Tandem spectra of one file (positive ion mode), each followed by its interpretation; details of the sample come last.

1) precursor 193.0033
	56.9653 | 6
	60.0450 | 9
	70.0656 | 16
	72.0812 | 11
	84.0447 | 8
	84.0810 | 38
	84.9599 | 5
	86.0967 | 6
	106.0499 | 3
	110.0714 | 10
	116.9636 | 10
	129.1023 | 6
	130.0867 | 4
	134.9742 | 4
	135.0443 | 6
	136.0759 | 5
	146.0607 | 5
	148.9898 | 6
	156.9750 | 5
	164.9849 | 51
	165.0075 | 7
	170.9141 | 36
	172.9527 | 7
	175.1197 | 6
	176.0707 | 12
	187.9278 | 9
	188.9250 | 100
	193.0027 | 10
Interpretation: Small ions: 84.0447 C4H6NO+, 60.0450 C2H6NO+. Elutes at 0.3 min.

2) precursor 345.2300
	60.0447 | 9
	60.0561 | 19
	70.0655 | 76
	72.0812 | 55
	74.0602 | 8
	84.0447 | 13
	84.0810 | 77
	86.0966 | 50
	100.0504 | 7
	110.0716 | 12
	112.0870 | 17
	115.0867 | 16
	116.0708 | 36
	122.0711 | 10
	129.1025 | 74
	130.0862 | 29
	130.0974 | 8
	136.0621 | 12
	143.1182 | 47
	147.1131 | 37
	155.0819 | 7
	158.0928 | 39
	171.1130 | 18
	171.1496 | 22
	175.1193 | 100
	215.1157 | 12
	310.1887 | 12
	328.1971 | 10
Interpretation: Small ions: 171.1496 C9H19N2O+, 171.1130 C8H15N2O2+, 158.0928 C6H12N3O2+, 155.0819 C7H11N2O2+, 147.1131 C6H15N2O2+, 143.1182 C7H15N2O+, 136.0621 C5H6N5+, 130.0974 C5H12N3O+, 129.1025 C6H13N2O+, 122.0711 C6H8N3+, 116.0708 C5H10NO2+, 115.0867 C5H11N2O+, 112.0870 C5H10N3+, 110.0716 C5H8N3+, 100.0504 C3H6N3O+, 86.0966 C5H12N+, 84.0810 C5H10N+, 84.0447 C4H6NO+, 74.0602 C3H8NO+, 72.0812 C4H10N+, 70.0655 C4H8N+, 60.0447 C2H6NO+. Commonly read as 86.0966 (leucine or isoleucine immonium), 84.0810 (lysine or pipecolate immonium), 70.0655 (proline immonium), though other structures fit. Elutes at 0.4 min.

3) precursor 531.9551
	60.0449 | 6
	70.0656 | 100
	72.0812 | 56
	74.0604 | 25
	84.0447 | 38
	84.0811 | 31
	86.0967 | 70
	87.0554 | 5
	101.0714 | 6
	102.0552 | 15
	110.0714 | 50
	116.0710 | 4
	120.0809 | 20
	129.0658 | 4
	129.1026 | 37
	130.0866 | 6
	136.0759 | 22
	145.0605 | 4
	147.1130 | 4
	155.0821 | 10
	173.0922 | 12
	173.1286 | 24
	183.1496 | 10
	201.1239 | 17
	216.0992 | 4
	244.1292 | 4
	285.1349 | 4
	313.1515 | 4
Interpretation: Small ions: 173.1286 C8H17N2O2+, 173.0922 C7H13N2O3+, 155.0821 C7H11N2O2+, 136.0759 C8H10NO+, 130.0866 C6H12NO2+, 129.1026 C6H13N2O+, 120.0809 C8H10N+, 110.0714 C5H8N3+, 102.0552 C4H8NO2+, 101.0714 C4H9N2O+, 87.0554 C3H7N2O+, 86.0967 C5H12N+, 84.0811 C5H10N+, 84.0447 C4H6NO+, 74.0604 C3H8NO+, 72.0812 C4H10N+, 70.0656 C4H8N+, 60.0449 C2H6NO+. Commonly read as 136.0759 (tyrosine immonium), 120.0809 (phenylalanine immonium), 110.0714 (histidine immonium), though other structures fit. Elutes at 2.4 min.

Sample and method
Organism: Mus musculus
Mass spectrometer: Q Exactive
Method: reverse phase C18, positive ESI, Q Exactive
Material: colon
Extract: methanol-water (1:1)
Study: ABX 3D Mouse Plates 1-16
